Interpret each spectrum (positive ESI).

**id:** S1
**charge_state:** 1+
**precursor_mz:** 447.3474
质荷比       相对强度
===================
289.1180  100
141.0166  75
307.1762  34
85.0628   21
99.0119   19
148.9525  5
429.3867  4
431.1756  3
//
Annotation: Ion formula probably C28H47O4+. A better scan would help confirm this. Some main peaks are unassigned, so the spectrum may be mixed. It comes off at 85.4 min.

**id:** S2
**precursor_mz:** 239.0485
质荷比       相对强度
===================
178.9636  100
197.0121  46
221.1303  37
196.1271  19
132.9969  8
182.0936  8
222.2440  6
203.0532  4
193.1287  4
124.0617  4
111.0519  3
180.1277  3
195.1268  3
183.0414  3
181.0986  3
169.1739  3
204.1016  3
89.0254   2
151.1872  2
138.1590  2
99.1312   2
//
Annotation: Reads as inorganic or metal-containing ion. A better scan would help confirm this. It comes off at 85.5 min.

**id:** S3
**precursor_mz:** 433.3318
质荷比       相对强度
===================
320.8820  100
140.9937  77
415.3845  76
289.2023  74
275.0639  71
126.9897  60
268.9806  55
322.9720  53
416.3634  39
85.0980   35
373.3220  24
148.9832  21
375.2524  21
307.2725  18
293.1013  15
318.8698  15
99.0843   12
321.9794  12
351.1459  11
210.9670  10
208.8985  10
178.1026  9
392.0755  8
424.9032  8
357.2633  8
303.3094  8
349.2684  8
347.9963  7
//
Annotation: Ion formula probably C27H45O4+. A better scan would help confirm this. Some main peaks are unassigned, so the spectrum may be mixed. It comes off at 85.5 min.

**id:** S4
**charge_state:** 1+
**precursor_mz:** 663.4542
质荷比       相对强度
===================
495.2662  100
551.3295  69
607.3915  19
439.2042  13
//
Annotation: [M+H]+ of C42H63O4P; best candidate, uncertain: Tris(2,4-di-tert-butylphenyl)phosphate, CC(C)(C)c1ccc(OP(=O)(Oc2ccc(C(C)(C)C)cc2C(C)(C)C)Oc2ccc(C(C)(C)C)cc2C(C)(C)C)c(C(C)(C)C)c1. Likely class: Organic phosphoric acids and derivatives. It comes off at 85.6 min.
Peak assignments: 439.2042 = C26H32O4P+; 495.2662 = C30H40O4P+; 551.3295 = C34H48O4P+; 607.3915 = C38H56O4P+
Candidates for C42H63O4P [M+H]+, with the chance of each: Tris(2,4-di-tert-butylphenyl)phosphate, CC(C)(C)c1ccc(OP(=O)(Oc2ccc(C(C)(C)C)cc2C(C)(C)C)Oc2ccc(C(C)(C)C)cc2C(C)(C)C)c(C(C)(C)C)c1, p=54%; tris(3,5-ditert-butylphenyl) phosphate, CC(C)(C)c1cc(OP(=O)(Oc2cc(C(C)(C)C)cc(C(C)(C)C)c2)Oc2cc(C(C)(C)C)cc(C(C)(C)C)c2)cc(C(C)(C)C)c1, p=4%; none of these, p=42%

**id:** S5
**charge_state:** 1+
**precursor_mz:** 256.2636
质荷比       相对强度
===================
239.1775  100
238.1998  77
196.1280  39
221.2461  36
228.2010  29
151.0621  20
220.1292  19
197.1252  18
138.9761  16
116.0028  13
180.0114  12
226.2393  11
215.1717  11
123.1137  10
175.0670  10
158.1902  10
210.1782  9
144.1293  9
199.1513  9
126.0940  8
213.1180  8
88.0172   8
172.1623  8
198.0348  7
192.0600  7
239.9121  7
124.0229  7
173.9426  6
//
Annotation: Ion formula probably C16H34NO+. It comes off at 85.6 min.

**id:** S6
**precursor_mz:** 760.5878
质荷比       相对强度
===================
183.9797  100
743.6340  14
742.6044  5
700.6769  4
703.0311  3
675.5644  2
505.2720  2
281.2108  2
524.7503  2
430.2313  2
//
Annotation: A weak lead: PC 34:1, C42H82NO8P, [M+H]+. A better scan would help confirm this. It comes off at 85.6 min.

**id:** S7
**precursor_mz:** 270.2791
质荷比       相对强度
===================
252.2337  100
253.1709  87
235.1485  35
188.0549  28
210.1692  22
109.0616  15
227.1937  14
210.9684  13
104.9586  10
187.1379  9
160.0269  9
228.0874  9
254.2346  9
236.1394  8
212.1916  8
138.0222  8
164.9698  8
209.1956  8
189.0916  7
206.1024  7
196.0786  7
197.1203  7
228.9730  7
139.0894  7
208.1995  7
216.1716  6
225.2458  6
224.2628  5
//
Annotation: Ion formula probably C17H36NO+. Some main peaks are unassigned, so the spectrum may be mixed. It comes off at 85.7 min.

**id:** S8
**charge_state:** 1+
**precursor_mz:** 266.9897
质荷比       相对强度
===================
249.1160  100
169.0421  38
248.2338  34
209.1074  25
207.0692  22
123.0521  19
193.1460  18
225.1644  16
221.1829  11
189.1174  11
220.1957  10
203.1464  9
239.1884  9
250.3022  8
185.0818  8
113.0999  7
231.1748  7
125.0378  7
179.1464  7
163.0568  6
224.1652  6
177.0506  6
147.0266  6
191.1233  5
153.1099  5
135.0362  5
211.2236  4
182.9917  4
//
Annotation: Reads as inorganic or metal-containing ion. A better scan would help confirm this. It comes off at 85.7 min.

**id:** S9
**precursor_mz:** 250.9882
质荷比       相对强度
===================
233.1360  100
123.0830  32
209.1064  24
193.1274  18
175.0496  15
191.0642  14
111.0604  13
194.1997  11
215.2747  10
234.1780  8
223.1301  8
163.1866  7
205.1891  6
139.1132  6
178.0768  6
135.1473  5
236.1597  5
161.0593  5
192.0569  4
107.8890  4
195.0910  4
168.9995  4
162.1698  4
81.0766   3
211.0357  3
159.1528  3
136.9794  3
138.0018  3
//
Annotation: Reads as inorganic or metal-containing ion. A better scan would help confirm this. It comes off at 85.8 min.

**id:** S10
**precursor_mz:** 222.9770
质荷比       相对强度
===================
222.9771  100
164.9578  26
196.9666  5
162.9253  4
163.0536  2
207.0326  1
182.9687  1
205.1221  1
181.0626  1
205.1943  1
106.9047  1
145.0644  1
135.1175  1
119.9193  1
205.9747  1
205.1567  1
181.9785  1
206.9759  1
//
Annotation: Reads as inorganic or metal-containing ion. It comes off at 85.8 min.

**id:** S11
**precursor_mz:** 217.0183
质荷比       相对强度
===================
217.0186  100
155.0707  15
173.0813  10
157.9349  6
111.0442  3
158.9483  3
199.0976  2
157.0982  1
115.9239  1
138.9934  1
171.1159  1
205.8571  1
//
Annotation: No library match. Formula: undetermined. By mass alone: 111.0442 C6H7O2+. It comes off at 85.8 min.

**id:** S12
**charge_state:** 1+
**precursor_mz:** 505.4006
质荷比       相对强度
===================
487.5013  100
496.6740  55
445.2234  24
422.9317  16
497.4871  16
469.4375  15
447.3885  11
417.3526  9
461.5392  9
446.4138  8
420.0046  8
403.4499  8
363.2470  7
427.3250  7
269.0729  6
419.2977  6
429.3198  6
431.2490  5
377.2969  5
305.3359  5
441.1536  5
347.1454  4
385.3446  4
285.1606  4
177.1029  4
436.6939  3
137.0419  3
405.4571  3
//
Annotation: Ion formula probably C30H53N2O4+. A better scan would help confirm this. Some main peaks are unassigned, so the spectrum may be mixed. It comes off at 86.0 min.

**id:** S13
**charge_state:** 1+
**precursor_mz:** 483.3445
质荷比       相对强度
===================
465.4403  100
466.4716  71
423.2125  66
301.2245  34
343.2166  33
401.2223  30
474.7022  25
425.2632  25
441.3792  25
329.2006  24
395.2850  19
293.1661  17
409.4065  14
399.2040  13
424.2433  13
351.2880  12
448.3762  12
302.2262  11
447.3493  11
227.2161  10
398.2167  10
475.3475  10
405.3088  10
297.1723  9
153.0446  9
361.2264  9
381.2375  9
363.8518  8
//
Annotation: Ion formula probably C29H48NaO4+. This ion alone may not settle the call. It comes off at 86.0 min.

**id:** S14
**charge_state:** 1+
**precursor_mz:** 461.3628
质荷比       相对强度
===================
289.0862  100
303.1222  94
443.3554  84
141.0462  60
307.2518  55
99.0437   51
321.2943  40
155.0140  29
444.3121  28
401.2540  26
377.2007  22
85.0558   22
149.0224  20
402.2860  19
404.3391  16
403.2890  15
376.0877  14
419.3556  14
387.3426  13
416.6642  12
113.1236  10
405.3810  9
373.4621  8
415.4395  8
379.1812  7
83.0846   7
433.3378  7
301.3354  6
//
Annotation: Ion formula probably C29H49O4+. Some main peaks are unassigned, so the spectrum may be mixed. It comes off at 86.1 min.

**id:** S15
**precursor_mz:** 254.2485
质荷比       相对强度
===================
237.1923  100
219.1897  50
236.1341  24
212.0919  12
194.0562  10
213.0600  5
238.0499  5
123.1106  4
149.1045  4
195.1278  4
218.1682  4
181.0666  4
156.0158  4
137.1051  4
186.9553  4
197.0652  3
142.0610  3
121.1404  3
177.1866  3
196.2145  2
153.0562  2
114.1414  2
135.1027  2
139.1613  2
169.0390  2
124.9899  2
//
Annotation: Ion formula C16H32NO+; adduct and structure open. A better scan would help confirm this. Some main peaks are unassigned, so the spectrum may be mixed. It comes off at 86.2 min.

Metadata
Source: Homo sapiens
Instrument: LTQ Orbitrap Velos
Material: Calu-3 2B4 cells
Method: lipidomics, positive mode
Time: 3 hours
Treatment: icMERS-CoV infection
Dataset: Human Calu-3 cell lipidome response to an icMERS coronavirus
